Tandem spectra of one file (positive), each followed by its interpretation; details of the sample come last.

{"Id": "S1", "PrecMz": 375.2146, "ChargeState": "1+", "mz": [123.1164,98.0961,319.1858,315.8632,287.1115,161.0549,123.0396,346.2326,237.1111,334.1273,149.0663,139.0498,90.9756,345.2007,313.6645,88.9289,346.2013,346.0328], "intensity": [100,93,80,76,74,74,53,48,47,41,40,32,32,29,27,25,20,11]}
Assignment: Small ions: 139.0498 C6H7N2O2+, 123.1164 C9H15+, 98.0961 C6H12N+. Elutes at 16.3 min.

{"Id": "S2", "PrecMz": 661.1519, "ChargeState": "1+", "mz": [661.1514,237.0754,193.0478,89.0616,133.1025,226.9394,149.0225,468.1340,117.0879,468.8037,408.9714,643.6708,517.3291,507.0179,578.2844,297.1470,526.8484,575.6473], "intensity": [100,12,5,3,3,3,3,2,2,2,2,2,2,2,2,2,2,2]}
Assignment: Best ion formula, uncertain: C32H30NaO14+. Elutes at 16.1 min.

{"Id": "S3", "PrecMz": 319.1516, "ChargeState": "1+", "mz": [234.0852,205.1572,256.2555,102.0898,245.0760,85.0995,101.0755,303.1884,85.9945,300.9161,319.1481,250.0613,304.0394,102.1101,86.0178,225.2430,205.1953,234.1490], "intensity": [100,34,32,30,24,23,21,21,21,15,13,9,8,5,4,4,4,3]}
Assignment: Best ion formula, uncertain: C16H24NaO5+. Elutes at 16.8 min.

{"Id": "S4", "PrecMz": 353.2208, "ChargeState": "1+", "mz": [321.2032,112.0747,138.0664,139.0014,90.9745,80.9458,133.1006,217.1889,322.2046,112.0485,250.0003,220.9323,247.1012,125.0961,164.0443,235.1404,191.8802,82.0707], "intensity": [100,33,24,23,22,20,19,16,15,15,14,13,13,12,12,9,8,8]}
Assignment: Small ions: 133.1006 C10H13+, 125.0961 C8H13O+. Elutes at 15.9 min.

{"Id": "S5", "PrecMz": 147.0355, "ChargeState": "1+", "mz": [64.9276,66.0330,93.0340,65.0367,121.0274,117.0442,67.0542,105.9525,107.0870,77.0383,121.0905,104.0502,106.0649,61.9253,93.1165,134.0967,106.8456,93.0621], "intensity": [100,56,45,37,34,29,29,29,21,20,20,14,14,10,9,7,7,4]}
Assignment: Small ions: 67.0542 C5H7+. Elutes at 15.6 min.

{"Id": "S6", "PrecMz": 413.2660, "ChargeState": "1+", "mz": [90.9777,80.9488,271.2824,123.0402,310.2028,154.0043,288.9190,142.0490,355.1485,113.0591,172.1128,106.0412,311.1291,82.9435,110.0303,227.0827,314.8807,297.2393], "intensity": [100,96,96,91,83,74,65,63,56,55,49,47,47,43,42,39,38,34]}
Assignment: Small ions: 172.1128 C12H14N+, 142.0490 C6H8NO3+. Elutes at 16.5 min.

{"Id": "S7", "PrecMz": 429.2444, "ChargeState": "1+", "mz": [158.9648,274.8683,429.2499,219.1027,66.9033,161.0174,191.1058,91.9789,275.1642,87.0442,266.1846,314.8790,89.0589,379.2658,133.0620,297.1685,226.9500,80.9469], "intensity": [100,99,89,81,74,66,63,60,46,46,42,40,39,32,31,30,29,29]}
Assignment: Small ions: 89.0589 C4H9O2+, 87.0442 C4H7O2+. Commonly read as 89.0589 (polyethylene glycol unit), though other structures fit. Elutes at 16.7 min.

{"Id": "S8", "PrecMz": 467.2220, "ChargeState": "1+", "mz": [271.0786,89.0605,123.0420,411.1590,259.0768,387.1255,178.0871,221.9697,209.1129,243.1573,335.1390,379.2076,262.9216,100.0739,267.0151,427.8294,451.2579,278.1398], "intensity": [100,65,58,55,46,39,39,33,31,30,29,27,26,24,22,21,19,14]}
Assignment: Losses from the precursor: C4H8 to 411.1590. Small ions: 89.0605 C4H9O2+. Commonly read as 89.0605 (polyethylene glycol unit), though other structures fit. Elutes at 16.3 min.

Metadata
Sample origin: Homo sapiens
Mass spectrometer: 6540 Q-TOF LC/MS
Treatment: IL-12/IL-18 plus anti-CD3/CD28
Time: 16 h
Material: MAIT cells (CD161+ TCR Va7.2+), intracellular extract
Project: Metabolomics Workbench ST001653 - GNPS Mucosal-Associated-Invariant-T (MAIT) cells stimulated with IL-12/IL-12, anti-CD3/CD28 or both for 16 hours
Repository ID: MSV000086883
